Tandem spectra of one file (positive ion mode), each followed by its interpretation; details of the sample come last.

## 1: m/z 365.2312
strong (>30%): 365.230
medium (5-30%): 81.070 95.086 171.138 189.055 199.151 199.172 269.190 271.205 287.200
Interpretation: By mass alone: 171.138 C10H19O2+, 95.086 C7H11+, 81.070 C6H9+. No confident formula. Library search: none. Elutes at 5.1 min.

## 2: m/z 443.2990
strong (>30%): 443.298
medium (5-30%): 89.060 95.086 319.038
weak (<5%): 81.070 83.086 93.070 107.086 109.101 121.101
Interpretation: By mass alone: 121.101 C9H13+, 109.101 C8H13+, 107.086 C8H11+, 95.086 C7H11+, 93.070 C7H9+, 89.060 C4H9O2+, 83.086 C6H11+, 81.070 C6H9+. No confident formula. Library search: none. Elutes at 5.2 min.

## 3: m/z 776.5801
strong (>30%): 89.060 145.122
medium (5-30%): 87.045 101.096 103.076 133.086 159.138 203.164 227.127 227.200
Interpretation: By mass alone: 159.138 C9H19O2+, 145.122 C8H17O2+, 133.086 C6H13O3+, 103.076 C5H11O2+, 101.096 C6H13O+, 89.060 C4H9O2+, 87.045 C4H7O2+. No confident formula. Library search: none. Elutes at 5.2 min.

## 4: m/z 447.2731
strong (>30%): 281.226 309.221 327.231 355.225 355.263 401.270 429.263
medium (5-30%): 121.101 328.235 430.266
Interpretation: Ion formula probably C26H39O6+. Elutes at 5.3 min.

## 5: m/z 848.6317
strong (>30%): 117.091 [C6H13O2+] 175.133 [C9H19O3+]
medium (5-30%): 87.045 [C4H7O2+] 89.060 [C4H9O2+ from *COC(C)CO] 99.081 [C6H11O+] 101.096 [C6H13O+] 115.076 [C6H11O2+] 118.095 233.174 [C12H25O4+] 447.347 [C28H47O4+]
Interpretation: Likely CC(O)COC(C)COC(C)COC(C)COC(C)COC(C)COC(C)COC(C)COC(C)COC(C)COC(C)COC(C)COC(C)COC(C)CO (C42H86O15, [M+NH4]+). Class: Organooxygen compounds. Confidence 0.77. Elutes at 5.2 min.
Candidates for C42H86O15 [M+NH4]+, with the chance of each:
CC(O)COC(C)COC(C)COC(C)COC(C)COC(C)COC(C)COC(C)COC(C)COC(C)COC(C)COC(C)COC(C)COC(C)CO: 77%
none of these: 23%

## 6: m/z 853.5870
strong (>30%): 853.585 [C42H86NaO15+ (precursor)]
medium (5-30%): 87.045 [C4H7O2+] 89.060 [C4H9O2+ from *COC(C)CO] 133.086 [C6H13O3+]
weak (<5%): 85.102 [C6H13+] 121.065 [C8H9O+] 131.070 [C6H11O3+] 177.112 [C8H17O4+] 247.206 [C17H27O+] 291.231
Interpretation: Likely CC(O)COC(C)COC(C)COC(C)COC(C)COC(C)COC(C)COC(C)COC(C)COC(C)COC(C)COC(C)COC(C)COC(C)CO (C42H86O15, [M+Na]+). Class: Organooxygen compounds. Another ion of the same compound would help confirm this. Confidence 0.72. Elutes at 5.2 min.

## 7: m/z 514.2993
strong (>30%): 149.023 [C8H5O3+] 257.211 [C15H29O3+]
medium (5-30%): 89.060 [C4H9O2+] 95.086 [C7H11+] 109.101 [C8H13+] 223.060 [C11H11O5+] 258.214
weak (<5%): 85.102 [C6H13+] 183.174 [C12H23O+] 201.185 [C12H25O2+]
Interpretation: Ion formula probably C26H44NO9+. Another ion of the same compound would help confirm this. Confidence 0.60. Elutes at 5.3 min.

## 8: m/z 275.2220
strong (>30%): 81.070 [C6H9+] 83.086 [C6H11+] 85.102 [C6H13+] 95.086 [C7H11+] 109.101 [C8H13+] 183.174 [C12H23O+ (C3H8O3 lost)] 257.211 [C15H29O3+ (H2O lost)]
medium (5-30%): 123.117 [C9H15+] 201.185 [C12H25O2+ (C3H6O2 lost)] 258.214
Interpretation: Probably MG 12:0, C15H30O4, as [M+H]+. Confidence 0.83. Elutes at 5.2 min.

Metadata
Source given for the study: environmental samples
Instrument: Q-Exactive
Preparation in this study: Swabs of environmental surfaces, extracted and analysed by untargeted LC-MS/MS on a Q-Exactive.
Setting: human habitat
Material: environmental swab
Title: MS Human Habitat Group 2
Repository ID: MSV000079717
